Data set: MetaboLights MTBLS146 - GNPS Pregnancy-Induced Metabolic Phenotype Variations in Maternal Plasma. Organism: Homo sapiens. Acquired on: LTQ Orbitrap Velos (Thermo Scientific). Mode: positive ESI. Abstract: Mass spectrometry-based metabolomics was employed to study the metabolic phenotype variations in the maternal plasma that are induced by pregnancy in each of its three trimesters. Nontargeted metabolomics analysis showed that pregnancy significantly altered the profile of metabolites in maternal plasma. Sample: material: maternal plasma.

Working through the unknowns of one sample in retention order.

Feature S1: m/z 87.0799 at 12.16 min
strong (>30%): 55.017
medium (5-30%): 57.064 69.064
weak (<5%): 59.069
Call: Tentative composition C5H11O+. This scan alone may not settle the call. Some main peaks are unassigned, so the spectrum may be mixed.

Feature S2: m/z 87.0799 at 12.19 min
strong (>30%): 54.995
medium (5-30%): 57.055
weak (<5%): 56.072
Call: Tentative composition C5H11O+. Some main peaks are unassigned, so the spectrum may be mixed.

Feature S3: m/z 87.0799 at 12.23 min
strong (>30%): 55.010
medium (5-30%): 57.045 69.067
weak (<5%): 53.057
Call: Composition C5H11O+; not identified further. This scan alone may not settle the call. Some main peaks are unassigned, so the spectrum may be mixed.

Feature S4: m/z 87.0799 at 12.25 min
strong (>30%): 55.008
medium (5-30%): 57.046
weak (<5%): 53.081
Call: Tentative composition C5H11O+. This scan alone may not settle the call. Some main peaks are unassigned, so the spectrum may be mixed.

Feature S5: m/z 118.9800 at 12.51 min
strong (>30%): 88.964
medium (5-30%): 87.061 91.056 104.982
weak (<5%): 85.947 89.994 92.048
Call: Likely inorganic or metal-containing ion. This scan alone may not settle the call.

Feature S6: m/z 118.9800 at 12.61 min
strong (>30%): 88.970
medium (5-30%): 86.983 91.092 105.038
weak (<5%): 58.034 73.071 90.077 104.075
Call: Likely inorganic or metal-containing ion. This scan alone may not settle the call.

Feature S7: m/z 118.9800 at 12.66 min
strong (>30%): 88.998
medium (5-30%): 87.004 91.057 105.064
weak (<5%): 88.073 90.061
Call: Likely inorganic or metal-containing ion. This scan alone may not settle the call.

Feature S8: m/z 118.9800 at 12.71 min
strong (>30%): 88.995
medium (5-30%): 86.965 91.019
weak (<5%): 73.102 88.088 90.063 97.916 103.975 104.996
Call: Likely inorganic or metal-containing ion. This scan alone may not settle the call.

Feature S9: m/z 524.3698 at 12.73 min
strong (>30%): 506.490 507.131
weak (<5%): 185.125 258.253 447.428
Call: Tentative composition C26H55NO7P+. This scan alone may not settle the call. Some main peaks are unassigned, so the spectrum may be mixed.

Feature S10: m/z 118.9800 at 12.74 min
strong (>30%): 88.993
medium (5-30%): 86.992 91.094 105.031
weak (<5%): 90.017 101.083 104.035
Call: Likely inorganic or metal-containing ion. This scan alone may not settle the call.

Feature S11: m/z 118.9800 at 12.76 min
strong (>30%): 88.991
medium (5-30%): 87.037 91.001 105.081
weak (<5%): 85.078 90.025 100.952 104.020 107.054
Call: Likely inorganic or metal-containing ion. This scan alone may not settle the call.

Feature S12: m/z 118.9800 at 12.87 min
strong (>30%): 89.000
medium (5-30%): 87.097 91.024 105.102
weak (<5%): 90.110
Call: Likely inorganic or metal-containing ion. This scan alone may not settle the call.

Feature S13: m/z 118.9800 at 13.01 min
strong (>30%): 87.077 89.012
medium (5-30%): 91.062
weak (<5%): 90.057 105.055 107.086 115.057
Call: Likely inorganic or metal-containing ion. This scan alone may not settle the call.

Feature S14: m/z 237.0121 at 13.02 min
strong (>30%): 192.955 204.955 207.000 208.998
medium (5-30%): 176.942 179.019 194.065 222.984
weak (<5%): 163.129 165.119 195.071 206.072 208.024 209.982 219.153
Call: Likely inorganic or metal-containing ion. This scan alone may not settle the call.

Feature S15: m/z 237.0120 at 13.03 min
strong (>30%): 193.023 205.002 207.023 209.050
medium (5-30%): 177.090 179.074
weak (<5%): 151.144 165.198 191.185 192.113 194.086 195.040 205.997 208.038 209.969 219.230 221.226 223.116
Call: Likely inorganic or metal-containing ion. This scan alone may not settle the call.

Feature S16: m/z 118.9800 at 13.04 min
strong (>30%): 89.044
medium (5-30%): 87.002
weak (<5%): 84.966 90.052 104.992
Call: Likely inorganic or metal-containing ion. This scan alone may not settle the call.

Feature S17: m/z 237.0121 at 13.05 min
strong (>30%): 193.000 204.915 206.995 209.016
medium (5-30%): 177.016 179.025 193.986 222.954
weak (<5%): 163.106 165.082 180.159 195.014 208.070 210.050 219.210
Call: Likely inorganic or metal-containing ion. This scan alone may not settle the call.

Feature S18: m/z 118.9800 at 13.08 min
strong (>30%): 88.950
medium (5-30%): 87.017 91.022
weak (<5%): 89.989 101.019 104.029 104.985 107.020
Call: Likely inorganic or metal-containing ion. This scan alone may not settle the call.

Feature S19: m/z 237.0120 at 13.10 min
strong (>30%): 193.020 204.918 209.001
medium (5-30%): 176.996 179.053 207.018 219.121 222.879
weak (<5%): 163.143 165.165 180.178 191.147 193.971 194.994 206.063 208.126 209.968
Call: Likely inorganic or metal-containing ion. This scan alone may not settle the call.
